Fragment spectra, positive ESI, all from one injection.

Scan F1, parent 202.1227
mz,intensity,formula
174.0915,39,C11H12NO+ loss of C2H4
175.0951,4,
202.1228,100,precursor
Result: Tentatively 6-ethoxy-2,4-dimethylquinoline, CCOc1ccc2nc(C)cc(C)c2c1 (C13H15NO, [M+H]+). Estimated probability 0.66. Retention time: 651 s.
Structure candidates for C13H15NO [M+H]+, most likely first: 6-ethoxy-2,4-dimethylquinoline, CCOc1ccc2nc(C)cc(C)c2c1: 66% | not listed: 34%

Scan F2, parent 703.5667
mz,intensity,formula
59.0613,11,
67.0551,10,C5H7+
69.0706,13,C5H9+
81.0706,21,C6H9+
83.0862,11,C6H11+
93.0705,11,C7H9+
95.0861,26,C7H11+
107.0859,11,C8H11+
109.1016,27,C8H13+
119.0858,10,C9H11+
121.1015,13,C9H13+
133.1014,10,C10H13+
135.1170,23,C10H15+
147.1170,32,C11H15+
149.1328,13,C11H17+
161.1326,31,C12H17+
175.1483,12,C13H19+
317.2112,14,
335.2202,11,C18H32NaO4+
369.3518,100,
370.3553,17,
703.5617,17,precursor
Result: Ion formula probably C45H76NaO4+. A better scan would help confirm this. Estimated probability 0.71. Retention time: 648 s.

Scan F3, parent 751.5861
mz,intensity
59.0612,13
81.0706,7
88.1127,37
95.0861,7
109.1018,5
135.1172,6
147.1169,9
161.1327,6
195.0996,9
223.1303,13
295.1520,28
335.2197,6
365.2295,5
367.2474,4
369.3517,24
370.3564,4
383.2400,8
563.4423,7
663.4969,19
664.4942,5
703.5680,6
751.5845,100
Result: Small ions: 161.1327 C12H17+, 147.1169 C11H15+, 135.1172 C10H15+, 109.1018 C8H13+, 95.0861 C7H11+, 88.1127 C5H14N+, 81.0706 C6H9+, 59.0612 C2H7N2+. Retention time: 651 s.

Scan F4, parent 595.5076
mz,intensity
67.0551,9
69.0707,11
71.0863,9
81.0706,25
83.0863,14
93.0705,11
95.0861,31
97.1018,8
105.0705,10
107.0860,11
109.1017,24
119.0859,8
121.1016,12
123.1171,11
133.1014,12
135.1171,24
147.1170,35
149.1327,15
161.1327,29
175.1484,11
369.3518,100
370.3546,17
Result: Tentative formulas, best first: C40H67O3+ 0.68. The first would be C40H66O3 as [M+H]+. If C40H67O3+: peaks explained: 369.3518 C27H45+, 175.1484 C13H19+, 161.1327 C12H17+, 149.1327 C11H17+, 147.1170 C11H15+, 135.1171 C10H15+, 133.1014 C10H13+, 123.1171 C9H15+, 121.1016 C9H13+, 119.0859 C9H11+, 109.1017 C8H13+, 107.0860 C8H11+, 105.0705 C8H9+, 97.1018 C7H13+, 95.0861 C7H11+, 93.0705 C7H9+, 83.0863 C6H11+, 81.0706 C6H9+, 71.0863 C5H11+, 69.0707 C5H9+, 67.0551 C5H7+. Retention time: 654 s.

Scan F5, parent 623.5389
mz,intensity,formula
67.0551,8,C5H7+
69.0707,10,C5H9+
71.0864,7,C5H11+
81.0706,21,C6H9+
83.0862,10,C6H11+
93.0705,10,C7H9+
95.0861,25,C7H11+
97.1018,6,C7H13+
105.0706,7,C8H9+
107.0861,11,C8H11+
109.1017,23,C8H13+
119.0858,8,C9H11+
121.1015,10,C9H13+
123.1171,9,C9H15+
133.1015,9,C10H13+
135.1171,19,C10H15+
147.1170,29,C11H15+
149.1326,13,C11H17+
161.1327,27,C12H17+
175.1482,11,C13H19+
369.3520,100,C27H45+
370.3550,17,
Result: Tentatively the lipid CE 15:2;O (C42H70O3, [M+H]+). Estimated probability 0.53. Retention time: 653 s.

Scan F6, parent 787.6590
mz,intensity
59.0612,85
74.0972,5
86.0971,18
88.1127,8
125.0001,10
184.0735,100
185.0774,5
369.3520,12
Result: Ion formula probably C45H90N2O6P+. The selected precursor is its M+2 isotope peak. Estimated probability 0.68. Retention time: 646 s.

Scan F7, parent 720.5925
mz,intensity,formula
59.0612,92,
67.0550,8,C5H7+
69.0707,10,C5H9+
71.0863,12,C5H11+
81.0706,24,C6H9+
83.0861,9,C6H11+
88.1128,8,C5H14N+
95.0861,22,C7H11+
97.1017,8,C7H13+
105.0705,8,C8H9+
107.0861,7,C8H11+
109.1017,23,C8H13+
121.1015,9,C9H13+
133.1016,11,C10H13+
135.1171,16,C10H15+
147.1170,28,C11H15+
149.1324,11,C11H17+
161.1326,24,C12H17+
175.1484,11,C13H19+
317.2115,25,
369.3519,100,
370.3554,26,
Result: Ion formula probably C45H79NNaO4+. This ion alone may not settle the call. Estimated probability 0.82. Retention time: 646 s.

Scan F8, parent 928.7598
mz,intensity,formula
67.0550,35,C5H7+
69.0707,25,C5H9+
71.0863,22,C5H11+
79.0549,35,C6H7+
81.0706,40,C6H9+
88.1128,22,
93.0705,41,C7H9+
95.0495,21,C6H7O+
95.0861,31,C7H11+
105.0705,23,C8H9+
107.0860,29,C8H11+
109.1018,21,C8H13+
151.1118,27,C10H15O+
184.0739,27,
277.2166,100,C18H29O2+
589.4834,36,C37H65O5+
611.4651,25,
615.4971,31,C39H67O5+
616.5054,22,C39H68O5+•
627.4639,26,C39H63O6+
628.4634,21,C38H62NO6+
883.7010,30,C55H95O8+ loss of C2H7N
Result: Ion formula C57H102NO8+; adduct and structure open. A better scan would help confirm this. Estimated probability 0.92. Retention time: 645 s.

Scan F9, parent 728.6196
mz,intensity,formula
67.0550,9,C5H7+
69.0706,9,C5H9+
71.0863,8,C5H11+
81.0706,20,C6H9+
83.0862,10,C6H11+
93.0705,9,C7H9+
95.0861,22,C7H11+
97.1018,8,C7H13+
105.0703,10,C8H9+
107.0860,11,C8H11+
109.1016,20,C8H13+
121.1015,11,C9H13+
123.1171,8,C9H15+
133.1017,9,C10H13+
135.1171,19,C10H15+
147.1170,32,C11H15+
149.1328,10,C11H17+
161.1326,24,C12H17+
167.1431,8,C11H19O+
175.1484,11,C13H19+
369.3518,100,C27H45+
370.3550,20,
Result: Ion C46H82NO5+, likely [M+NH4]+ of C46H78O5; structure open. Estimated probability 0.77. Retention time: 650 s.

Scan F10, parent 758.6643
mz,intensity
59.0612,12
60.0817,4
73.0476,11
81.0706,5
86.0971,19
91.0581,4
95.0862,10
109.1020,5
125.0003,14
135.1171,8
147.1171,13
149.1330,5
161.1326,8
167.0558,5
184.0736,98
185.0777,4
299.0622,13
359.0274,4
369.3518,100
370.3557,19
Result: Small ions: 161.1326 C12H17+, 147.1171 C11H15+, 135.1171 C10H15+, 95.0862 C7H11+, 86.0971 C5H12N+, 81.0706 C6H9+, 59.0612 C2H7N2+. Retention time: 652 s.

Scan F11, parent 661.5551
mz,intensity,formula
67.0551,17,C5H7+
69.0706,16,C5H9+
71.0862,17,C5H11+
81.0706,48,C6H9+
83.0862,23,C6H11+
93.0705,17,C7H9+
95.0861,39,C7H11+
97.1017,18,C7H13+
107.0860,19,C8H11+
109.1016,32,C8H13+
121.1015,14,C9H13+
123.1169,14,C9H15+
133.1015,17,C10H13+
135.1170,26,C10H15+
147.1170,38,C11H15+
149.1326,20,C11H17+
161.1325,34,C12H17+
275.2005,16,C18H27O2+
293.2110,37,C18H29O3+
369.3518,100,C27H45+
370.3550,21,
661.5563,19,precursor
Result: Tentatively the lipid CE 18:4;O (C45H72O3, [M+H]+). Estimated probability 0.68. Retention time: 646 s.

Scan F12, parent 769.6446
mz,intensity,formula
59.0612,100,C2H7N2+
81.0705,6,C6H9+
88.1127,19,C5H14N+
95.0861,5,C7H11+
135.1169,4,C10H15+
147.1169,6,C11H15+
161.1328,6,C12H17+
369.3517,16,
370.3548,5,
Result: Ion formula probably C48H85N2O5+. This ion alone may not settle the call. Estimated probability 0.53. Retention time: 647 s.

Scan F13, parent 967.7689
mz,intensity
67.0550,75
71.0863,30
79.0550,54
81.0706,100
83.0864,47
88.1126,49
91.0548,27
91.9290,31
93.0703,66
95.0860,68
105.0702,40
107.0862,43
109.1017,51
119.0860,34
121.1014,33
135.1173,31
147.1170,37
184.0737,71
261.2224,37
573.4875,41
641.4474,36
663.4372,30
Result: Small ions: 147.1170 C11H15+, 135.1173 C10H15+, 121.1014 C9H13+, 119.0860 C9H11+, 109.1017 C8H13+, 107.0862 C8H11+, 105.0702 C8H9+, 95.0860 C7H11+, 93.0703 C7H9+, 91.0548 C7H7+, 88.1126 C5H14N+, 83.0864 C6H11+, 81.0706 C6H9+, 79.0550 C6H7+, 71.0863 C5H11+, 67.0550 C5H7+. Retention time: 647 s.

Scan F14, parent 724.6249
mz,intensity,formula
57.0708,11,C4H9+
59.0613,68,
67.0550,10,C5H7+
69.0707,15,C5H9+
81.0706,22,C6H9+
83.0862,10,C6H11+
88.1127,47,
95.0861,29,C7H11+
109.1018,22,C8H13+
121.1016,11,C9H13+
123.1172,12,C9H15+
135.1174,21,C10H15+
147.1173,23,C11H15+
149.1326,11,C11H17+
161.1324,22,C12H17+
184.0737,12,
293.2113,26,C18H29O3+
311.2222,9,C18H31O4+
357.2039,45,
369.3519,100,C27H45+
370.3542,38,
724.6218,14,precursor
Result: Ion formula probably C47H82NO4+. Estimated probability 0.87. Retention time: 649 s.

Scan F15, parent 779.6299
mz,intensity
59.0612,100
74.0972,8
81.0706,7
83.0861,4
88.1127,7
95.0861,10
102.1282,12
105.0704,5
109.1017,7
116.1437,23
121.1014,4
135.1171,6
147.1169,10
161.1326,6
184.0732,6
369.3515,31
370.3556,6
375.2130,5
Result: Small ions: 161.1326 C12H17+, 147.1169 C11H15+, 135.1171 C10H15+, 116.1437 C7H18N+, 109.1017 C8H13+, 102.1282 C6H16N+, 95.0861 C7H11+, 88.1127 C5H14N+, 81.0706 C6H9+, 74.0972 C4H12N+, 59.0612 C2H7N2+. Retention time: 647 s.

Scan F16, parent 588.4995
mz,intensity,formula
59.0612,9,
69.0706,5,C5H9+
71.0863,5,C5H11+
81.0705,11,C6H9+
83.0862,7,C6H11+
93.0705,5,C7H9+
95.0861,15,C7H11+
97.1018,4,C7H13+
107.0860,6,C8H11+
109.1016,13,C8H13+
119.0858,4,C9H11+
121.1016,6,C9H13+
123.1170,5,C9H15+
133.1014,6,C10H13+
135.1170,14,C10H15+
147.1170,21,C11H15+
149.1326,7,C11H17+
161.1326,17,C12H17+
175.1484,8,C13H19+
215.1799,4,C16H23+
369.3518,100,C27H45+
370.3552,19,
Result: [M+NH4]+ of C37H62O4; a weak lead is CCC(C)C(=O)OCCCCC(=O)OC1CCC2(C)C(=CCC3C2CCC2(C)C(C(C)CCCC(C)C)CCC32)C1 or something close to it. Estimated probability 0.51. Retention time: 648 s.
Structure candidates for C37H62O4 [M+NH4]+, most likely first: CC(C)CCCC(C)C1CCC2C3CC=C4CC(OC(=O)CCCCCCCCC(=O)O)CCC4(C)C3CCC12C: 30% | CCC(C)C(=O)OCCCCC(=O)OC1CCC2(C)C(=CCC3C2CCC2(C)C(C(C)CCCC(C)C)CCC32)C1: 8% | COCC(=O)CC(CC(C)C)C(=O)OC1CCC2(C)C(=CCC3C2CCC2(C)C(C(C)CCCC(C)C)CCC32)C1: 5% | CCCCCCOC(=O)CCC(=O)OC1CCC2(C)C(=CCC3C2CCC2(C)C(C(C)CCCC(C)C)CCC32)C1: 3% | not listed: 54%

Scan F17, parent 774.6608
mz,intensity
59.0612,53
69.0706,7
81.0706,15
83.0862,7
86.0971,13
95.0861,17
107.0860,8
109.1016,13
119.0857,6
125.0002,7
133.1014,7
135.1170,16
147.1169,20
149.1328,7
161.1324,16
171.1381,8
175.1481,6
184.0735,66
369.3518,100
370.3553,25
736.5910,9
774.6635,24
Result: Small ions: 149.1328 C11H17+, 147.1169 C11H15+, 135.1170 C10H15+, 133.1014 C10H13+, 119.0857 C9H11+, 109.1016 C8H13+, 107.0860 C8H11+, 95.0861 C7H11+, 86.0971 C5H12N+, 83.0862 C6H11+, 81.0706 C6H9+, 69.0706 C5H9+, 59.0612 C2H7N2+. Retention time: 650 s.

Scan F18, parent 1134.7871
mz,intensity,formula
82.0658,5,C5H8N+
252.2685,11,C17H34N+
264.2686,100,C18H34N+
265.2721,11,
282.2796,11,C18H36NO+
612.6082,4,
630.6187,36,C42H80NO2+
631.6212,8,
954.7172,5,C50H100NO15+
1116.7788,14,C60H110NO17+ loss of H2O
1117.7804,7,
Result: Ion C60H112NO18+, likely [M+H]+ of C60H111NO18; structure open. Estimated probability 0.99. Retention time: 647 s.
Structure candidates for C60H111NO18 [M+H]+, most likely first: CCCCCCCCC=CCCCCCCCCCCCCCC(=O)NC(COC1OC(CO)C(OC2OC(CO)C(OC3OC(CO)C(O)C(O)C3O)C(O)C2O)C(O)C1O)C(O)C=CCCCCCCCCCCCCC: 30% | iGb3Cer d18:1/24:1, CCCCCCCCC=CCCCCCCCCCCCCCC(=O)NC(COC1OC(CO)C(OC2OC(CO)C(O)C(OC3OC(CO)C(O)C(O)C3O)C2O)C(O)C1O)C(O)C=CCCCCCCCCCCCCC: 12% | not listed: 58%

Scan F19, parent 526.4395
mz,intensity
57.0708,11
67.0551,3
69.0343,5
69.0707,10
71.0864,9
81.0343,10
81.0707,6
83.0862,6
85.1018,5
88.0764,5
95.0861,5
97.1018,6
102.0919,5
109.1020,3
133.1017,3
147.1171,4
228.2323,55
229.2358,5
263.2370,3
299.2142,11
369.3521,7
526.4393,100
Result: Small ions: 147.1171 C11H15+, 133.1017 C10H13+, 109.1020 C8H13+, 97.1018 C7H13+, 95.0861 C7H11+, 88.0764 C4H10NO+, 85.1018 C6H13+, 83.0862 C6H11+, 81.0707 C6H9+, 81.0343 C5H5O+, 71.0864 C5H11+, 69.0707 C5H9+, 69.0343 C4H5O+, 67.0551 C5H7+, 57.0708 C4H9+. Retention time: 652 s.

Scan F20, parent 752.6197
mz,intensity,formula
59.0612,45,
81.0706,21,C6H9+
83.0862,9,C6H11+
88.1128,32,C5H14N+
93.0706,10,C7H9+
95.0861,26,C7H11+
105.0704,10,C8H9+
107.0860,10,C8H11+
109.1016,19,C8H13+
121.1015,11,C9H13+
135.1170,19,C10H15+
147.1169,29,C11H15+
149.1327,11,C11H17+
161.1325,25,C12H17+
175.1485,12,C13H19+
195.0992,14,C9H16NaO3+
223.1304,15,C11H20NaO3+
295.1520,13,C14H24NaO5+
369.3519,100,
370.3552,22,
563.4444,11,C36H60NaO3+
564.4485,11,
Result: Ion formula probably C46H83NNaO5+. This ion alone may not settle the call. Estimated probability 0.60. Retention time: 650 s.

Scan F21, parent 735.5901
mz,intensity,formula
59.0612,22,
74.0972,4,
81.0706,5,C6H9+
95.0860,5,C7H11+
109.1017,4,C8H13+
135.1170,3,C10H15+
147.1170,4,C11H15+
161.1327,3,C12H17+
367.2456,76,
368.2491,9,
369.3519,9,
370.3542,3,
735.5898,100,precursor
Result: Ion C46H80NaO5+, likely [M+Na]+ of C46H80O5; structure open. This ion alone may not settle the call. Estimated probability 0.79. Retention time: 651 s.

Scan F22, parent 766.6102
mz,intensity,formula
59.0612,78,
67.0551,32,C5H7+
69.0707,29,C5H9+
71.0863,31,C5H11+
81.0706,64,C6H9+
83.0862,32,C6H11+
88.1127,100,C5H14N+
95.0861,64,C7H11+
97.1018,25,C7H13+
102.1282,26,C6H16N+
109.1017,51,C8H13+
121.1017,28,C9H13+
135.1170,30,C10H15+
147.1169,34,C11H15+
159.1170,34,C12H15+
161.1328,29,C12H17+
279.2319,100,
297.2424,68,
367.3362,77,
369.3520,69,
399.3627,47,
403.3129,79,
Result: Ion formula probably C43H86NNaO6P+. This ion alone may not settle the call. Estimated probability 0.65. Retention time: 649 s.

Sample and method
Species: Homo sapiens
This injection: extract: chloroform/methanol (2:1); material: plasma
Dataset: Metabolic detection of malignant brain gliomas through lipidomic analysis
Tags: Malignant brain gliomas, Lipidomics
MassIVE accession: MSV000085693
